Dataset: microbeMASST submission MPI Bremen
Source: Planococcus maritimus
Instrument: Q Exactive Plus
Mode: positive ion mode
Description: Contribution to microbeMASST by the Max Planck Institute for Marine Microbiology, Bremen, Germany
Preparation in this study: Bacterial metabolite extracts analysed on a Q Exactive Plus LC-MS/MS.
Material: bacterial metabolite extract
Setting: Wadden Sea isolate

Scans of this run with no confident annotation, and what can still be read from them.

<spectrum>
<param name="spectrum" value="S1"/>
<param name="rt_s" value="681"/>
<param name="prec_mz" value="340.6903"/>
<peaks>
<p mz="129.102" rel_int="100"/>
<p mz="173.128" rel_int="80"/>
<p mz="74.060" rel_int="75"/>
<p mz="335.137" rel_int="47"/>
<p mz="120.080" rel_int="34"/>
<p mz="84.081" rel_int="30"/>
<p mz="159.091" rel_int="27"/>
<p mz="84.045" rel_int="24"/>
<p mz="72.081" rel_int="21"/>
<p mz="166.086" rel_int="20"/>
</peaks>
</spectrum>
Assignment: Low-mass fragments fit 129.102 C6H13N2O+, 120.080 C8H10N+, 84.081 C5H10N+, 84.045 C4H6NO+, 74.060 C3H8NO+.

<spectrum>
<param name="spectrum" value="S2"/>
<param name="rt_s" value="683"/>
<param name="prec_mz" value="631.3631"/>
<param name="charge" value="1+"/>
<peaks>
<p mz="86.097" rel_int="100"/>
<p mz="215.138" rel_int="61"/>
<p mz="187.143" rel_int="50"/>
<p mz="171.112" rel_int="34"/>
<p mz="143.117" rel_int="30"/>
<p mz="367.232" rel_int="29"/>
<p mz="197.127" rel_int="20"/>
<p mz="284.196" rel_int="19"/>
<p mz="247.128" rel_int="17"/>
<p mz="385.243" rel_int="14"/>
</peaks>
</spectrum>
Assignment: Best ion formula, uncertain: C28H51N6O10+. Confidence 0.79.
Structure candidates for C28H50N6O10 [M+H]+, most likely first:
CC(C)CC(N)C(=O)NC(C)C(=O)NC(C(=O)NC(C(=O)NC(CC(=O)O)C(=O)NC(CC(C)C)C(=O)O)C(C)O)C(C)C: 0.08
CCC(C)C(N)C(=O)NC(CCCCNC(C)=O)C(=O)NC(C(=O)NC(C(=O)NC(CC(=O)O)C(=O)O)C(C)O)C(C)CC (in silico): 0.04
CC(C)CC(N)C(=O)NCC(=O)NC(CC(=O)O)C(=O)NC(CC(C)C)C(=O)NC(CC(C)C)C(=O)NC(C(=O)O)C(C)O (in silico): 0.03
none of these: 0.85

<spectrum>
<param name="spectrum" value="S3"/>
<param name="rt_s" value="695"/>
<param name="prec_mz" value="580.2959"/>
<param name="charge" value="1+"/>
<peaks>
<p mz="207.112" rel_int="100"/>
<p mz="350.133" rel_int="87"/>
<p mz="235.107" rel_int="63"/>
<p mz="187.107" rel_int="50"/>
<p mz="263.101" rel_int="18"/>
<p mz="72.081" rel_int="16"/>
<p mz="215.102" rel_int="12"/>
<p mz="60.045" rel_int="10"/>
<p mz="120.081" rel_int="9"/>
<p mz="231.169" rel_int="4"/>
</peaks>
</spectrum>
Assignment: Low-mass fragments fit 120.081 C8H10N+, 72.081 C4H10N+, 60.045 C2H6NO+.

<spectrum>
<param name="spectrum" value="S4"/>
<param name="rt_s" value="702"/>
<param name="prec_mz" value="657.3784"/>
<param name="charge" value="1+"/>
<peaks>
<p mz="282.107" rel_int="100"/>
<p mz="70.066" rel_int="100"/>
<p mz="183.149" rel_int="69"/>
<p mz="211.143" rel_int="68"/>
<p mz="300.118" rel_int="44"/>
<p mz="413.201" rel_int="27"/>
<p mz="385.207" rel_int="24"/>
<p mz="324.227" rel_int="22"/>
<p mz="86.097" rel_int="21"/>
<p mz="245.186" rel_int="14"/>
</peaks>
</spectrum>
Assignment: Best ion formula, uncertain: C30H53N6O10+. Confidence 0.76.
Structure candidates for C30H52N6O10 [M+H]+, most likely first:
CCC(C)C(NC(=O)C(CC(=O)O)NC(=O)C(CO)NC(=O)C(CC(C)C)NC(=O)C1CCCN1)C(=O)NC(CC(C)C)C(=O)O (in silico): 0.10
CCC(C)C(NC(=O)C(CC(=O)O)NC(=O)C1CCCN1C(=O)C(N)CO)C(=O)NC(C(=O)NC(CC(C)C)C(=O)O)C(C)CC (in silico): 0.03
none of these: 0.87

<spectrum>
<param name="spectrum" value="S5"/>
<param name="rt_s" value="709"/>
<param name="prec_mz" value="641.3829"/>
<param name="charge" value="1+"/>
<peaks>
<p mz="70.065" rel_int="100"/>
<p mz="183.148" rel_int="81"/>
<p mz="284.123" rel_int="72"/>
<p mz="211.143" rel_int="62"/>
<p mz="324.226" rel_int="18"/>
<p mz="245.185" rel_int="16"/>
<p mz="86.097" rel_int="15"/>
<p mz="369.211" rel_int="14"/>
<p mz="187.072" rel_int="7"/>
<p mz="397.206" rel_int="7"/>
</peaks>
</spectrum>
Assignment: Best ion formula, uncertain: C30H53N6O9+. Confidence 0.51.

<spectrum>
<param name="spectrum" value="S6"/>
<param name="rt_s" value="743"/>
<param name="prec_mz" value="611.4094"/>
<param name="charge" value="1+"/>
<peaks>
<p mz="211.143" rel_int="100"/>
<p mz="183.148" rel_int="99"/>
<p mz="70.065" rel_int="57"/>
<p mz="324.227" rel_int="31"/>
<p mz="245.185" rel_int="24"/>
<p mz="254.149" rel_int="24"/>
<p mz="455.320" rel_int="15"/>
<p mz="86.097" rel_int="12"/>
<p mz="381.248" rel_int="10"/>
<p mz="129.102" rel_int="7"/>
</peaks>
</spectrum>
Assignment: Assigned ions: 324.227 C17H30N3O3+, 211.143 C11H19N2O2+, 183.148 C10H19N2O+, 70.065 C4H8N+. Best ion formula, uncertain: C30H55N6O7+. Confidence 0.79.
Structure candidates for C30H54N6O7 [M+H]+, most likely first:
CCC(C)C(N)C(=O)N1CCCC1C(=O)NC(C(=O)NCC(=O)NC(CC(C)C)C(=O)NC(C(=O)O)C(C)CC)C(C)C: 0.16
none of these: 0.84

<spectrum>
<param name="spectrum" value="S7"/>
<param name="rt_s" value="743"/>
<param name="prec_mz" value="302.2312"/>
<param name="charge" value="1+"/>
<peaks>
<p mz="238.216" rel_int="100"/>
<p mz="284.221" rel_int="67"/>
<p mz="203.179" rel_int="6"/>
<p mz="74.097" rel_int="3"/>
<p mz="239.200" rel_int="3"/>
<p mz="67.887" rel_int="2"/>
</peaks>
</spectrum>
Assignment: Neutral losses: H2O to 284.221, CH2O2 + H2O to 238.216. Assigned ions: 284.221 C16H30NO3+, 238.216 C15H28NO+, 203.179 C15H23+. Likely 2-aminohexadecanedioic acid, NC(CCCCCCCCCCCCCC(=O)O)C(=O)O or a close isomer (C16H31NO4, [M+H]+). Class: Carboxylic acids and derivatives. Confidence 0.72.
Structure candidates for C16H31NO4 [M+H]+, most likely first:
2-aminohexadecanedioic acid, NC(CCCCCCCCCCCCCC(=O)O)C(=O)O: 0.72
none of these: 0.28

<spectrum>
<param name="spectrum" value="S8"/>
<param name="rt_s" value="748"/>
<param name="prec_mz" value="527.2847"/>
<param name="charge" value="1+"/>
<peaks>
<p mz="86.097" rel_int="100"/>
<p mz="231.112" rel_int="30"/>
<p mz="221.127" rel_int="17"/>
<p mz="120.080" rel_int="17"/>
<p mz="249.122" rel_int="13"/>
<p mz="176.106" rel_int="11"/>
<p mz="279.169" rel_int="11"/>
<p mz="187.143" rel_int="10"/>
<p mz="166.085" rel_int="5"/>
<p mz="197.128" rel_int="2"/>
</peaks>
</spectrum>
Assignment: Low-mass fragments fit 120.080 C8H10N+, 86.097 C5H12N+.
